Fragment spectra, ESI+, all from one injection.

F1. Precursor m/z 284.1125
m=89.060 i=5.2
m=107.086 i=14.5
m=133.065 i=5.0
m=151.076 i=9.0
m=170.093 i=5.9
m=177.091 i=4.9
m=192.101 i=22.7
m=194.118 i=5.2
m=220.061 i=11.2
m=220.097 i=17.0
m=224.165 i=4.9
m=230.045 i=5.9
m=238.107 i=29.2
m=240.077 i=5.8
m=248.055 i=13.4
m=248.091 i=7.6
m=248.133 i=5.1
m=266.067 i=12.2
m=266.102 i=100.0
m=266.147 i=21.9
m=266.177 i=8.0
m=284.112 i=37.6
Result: Small ions: 151.076 C9H11O2+, 107.086 C8H11+, 89.060 C4H9O2+. Retention time: 189 s.

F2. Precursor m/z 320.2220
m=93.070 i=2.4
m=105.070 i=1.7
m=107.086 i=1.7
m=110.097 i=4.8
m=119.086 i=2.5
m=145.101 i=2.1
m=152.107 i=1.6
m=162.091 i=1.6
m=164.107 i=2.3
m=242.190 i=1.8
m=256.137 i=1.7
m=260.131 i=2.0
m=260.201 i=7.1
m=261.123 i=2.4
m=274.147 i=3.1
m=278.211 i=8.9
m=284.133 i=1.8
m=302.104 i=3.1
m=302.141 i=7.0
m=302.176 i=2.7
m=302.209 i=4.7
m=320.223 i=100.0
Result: Small ions: 164.107 C10H14NO+, 162.091 C10H12NO+, 152.107 C9H14NO+, 119.086 C9H11+, 110.097 C7H12N+, 107.086 C8H11+, 105.070 C8H9+, 93.070 C7H9+. Retention time: 275 s.

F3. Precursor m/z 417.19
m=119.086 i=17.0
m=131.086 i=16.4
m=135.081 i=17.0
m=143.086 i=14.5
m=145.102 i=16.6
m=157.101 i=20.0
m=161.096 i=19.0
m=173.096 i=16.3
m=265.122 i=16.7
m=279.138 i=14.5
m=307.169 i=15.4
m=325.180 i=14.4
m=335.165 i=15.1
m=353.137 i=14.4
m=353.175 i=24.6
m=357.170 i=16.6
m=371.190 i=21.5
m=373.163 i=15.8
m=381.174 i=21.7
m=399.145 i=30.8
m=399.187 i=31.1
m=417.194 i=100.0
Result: Small ions: 143.086 C11H11+, 135.081 C9H11O+, 131.086 C10H11+, 119.086 C9H11+. Retention time: 355 s.

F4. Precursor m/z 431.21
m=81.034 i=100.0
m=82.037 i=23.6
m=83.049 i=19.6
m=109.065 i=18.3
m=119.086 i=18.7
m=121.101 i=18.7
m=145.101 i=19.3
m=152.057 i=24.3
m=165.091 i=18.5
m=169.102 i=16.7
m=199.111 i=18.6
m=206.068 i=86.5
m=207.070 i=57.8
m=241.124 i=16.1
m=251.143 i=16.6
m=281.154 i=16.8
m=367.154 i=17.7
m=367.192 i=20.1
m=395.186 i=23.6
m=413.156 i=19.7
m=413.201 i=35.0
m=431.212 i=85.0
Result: Small ions: 121.101 C9H13+, 119.086 C9H11+, 109.065 C7H9O+, 83.049 C5H7O+, 81.034 C5H5O+. Retention time: 386 s.

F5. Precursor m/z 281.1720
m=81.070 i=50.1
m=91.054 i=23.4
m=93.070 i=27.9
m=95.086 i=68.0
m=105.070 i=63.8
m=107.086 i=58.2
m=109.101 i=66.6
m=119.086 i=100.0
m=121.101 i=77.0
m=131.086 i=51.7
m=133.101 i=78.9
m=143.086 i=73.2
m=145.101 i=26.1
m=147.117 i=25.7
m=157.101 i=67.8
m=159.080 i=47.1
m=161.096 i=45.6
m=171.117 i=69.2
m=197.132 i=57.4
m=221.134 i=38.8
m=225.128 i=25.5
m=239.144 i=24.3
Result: Small ions: 109.101 C8H13+, 95.086 C7H11+, 81.070 C6H9+. Retention time: 603 s.

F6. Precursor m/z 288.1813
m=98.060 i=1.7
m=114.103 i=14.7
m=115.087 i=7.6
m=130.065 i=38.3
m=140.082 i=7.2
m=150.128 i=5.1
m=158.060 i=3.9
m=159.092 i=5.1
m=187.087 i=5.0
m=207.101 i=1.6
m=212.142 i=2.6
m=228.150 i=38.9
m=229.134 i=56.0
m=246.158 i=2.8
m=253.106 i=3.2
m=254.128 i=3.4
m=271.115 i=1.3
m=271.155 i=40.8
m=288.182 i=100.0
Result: Small ions: 159.092 C10H11N2+, 150.128 C10H16N+, 140.082 C6H10N3O+, 115.087 C5H11N2O+, 114.103 C5H12N3+. Retention time: 230 s.

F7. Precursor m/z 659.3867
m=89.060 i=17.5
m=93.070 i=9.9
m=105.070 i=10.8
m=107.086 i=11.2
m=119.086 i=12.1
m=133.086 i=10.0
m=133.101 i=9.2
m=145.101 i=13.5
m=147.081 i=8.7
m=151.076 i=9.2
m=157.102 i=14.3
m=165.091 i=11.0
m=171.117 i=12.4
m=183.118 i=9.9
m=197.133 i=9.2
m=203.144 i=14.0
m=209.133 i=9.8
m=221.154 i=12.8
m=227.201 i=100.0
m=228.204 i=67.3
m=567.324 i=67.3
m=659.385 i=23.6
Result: Small ions: 171.117 C13H15+, 165.091 C10H13O2+, 151.076 C9H11O2+, 133.101 C10H13+, 133.086 C6H13O3+, 119.086 C9H11+, 107.086 C8H11+, 105.070 C8H9+, 93.070 C7H9+, 89.060 C4H9O2+. Retention time: 632 s.

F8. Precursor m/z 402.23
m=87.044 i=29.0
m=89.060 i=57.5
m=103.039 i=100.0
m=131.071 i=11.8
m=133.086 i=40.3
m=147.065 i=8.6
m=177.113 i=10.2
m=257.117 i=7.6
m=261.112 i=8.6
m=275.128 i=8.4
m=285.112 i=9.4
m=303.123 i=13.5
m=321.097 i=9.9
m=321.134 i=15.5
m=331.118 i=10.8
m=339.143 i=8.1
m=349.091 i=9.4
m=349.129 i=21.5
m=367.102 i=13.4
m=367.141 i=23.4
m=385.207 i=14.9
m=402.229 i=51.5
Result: Small ions: 147.065 C6H11O4+, 133.086 C6H13O3+, 131.071 C6H11O3+, 103.039 C4H7O3+, 89.060 C4H9O2+, 87.044 C4H7O2+. Retention time: 218 s.

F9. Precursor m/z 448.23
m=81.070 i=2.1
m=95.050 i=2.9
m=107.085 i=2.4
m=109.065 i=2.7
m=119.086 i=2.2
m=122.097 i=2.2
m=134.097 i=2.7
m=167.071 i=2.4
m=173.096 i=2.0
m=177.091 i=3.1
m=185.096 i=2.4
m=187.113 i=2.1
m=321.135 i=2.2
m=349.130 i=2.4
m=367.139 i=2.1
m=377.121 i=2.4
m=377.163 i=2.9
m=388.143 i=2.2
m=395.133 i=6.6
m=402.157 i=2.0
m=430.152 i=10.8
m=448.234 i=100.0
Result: Small ions: 167.071 C9H11O3+, 134.097 C9H12N+, 122.097 C8H12N+, 119.086 C9H11+, 109.065 C7H9O+, 107.085 C8H11+, 95.050 C6H7O+, 81.070 C6H9+. Retention time: 254 s.

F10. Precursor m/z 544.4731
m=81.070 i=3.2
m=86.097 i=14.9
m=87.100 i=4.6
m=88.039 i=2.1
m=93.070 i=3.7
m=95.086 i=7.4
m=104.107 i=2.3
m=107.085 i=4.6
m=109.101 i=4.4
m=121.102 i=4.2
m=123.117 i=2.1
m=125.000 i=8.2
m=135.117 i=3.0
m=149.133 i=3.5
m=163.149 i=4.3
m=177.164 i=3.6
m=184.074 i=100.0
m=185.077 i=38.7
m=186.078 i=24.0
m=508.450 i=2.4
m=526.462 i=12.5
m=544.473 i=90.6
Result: Small ions: 95.086 C7H11+, 86.097 C5H12N+. Retention time: 580 s.

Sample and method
Source given for the study: environmental samples
Acquired on: Q Exactive
Sample metadata: extract: PPL solid-phase extraction, methanol elution; material: seawater dissolved organic matter; method: C18 reverse phase, positive ESI, Q Exactive
Dataset: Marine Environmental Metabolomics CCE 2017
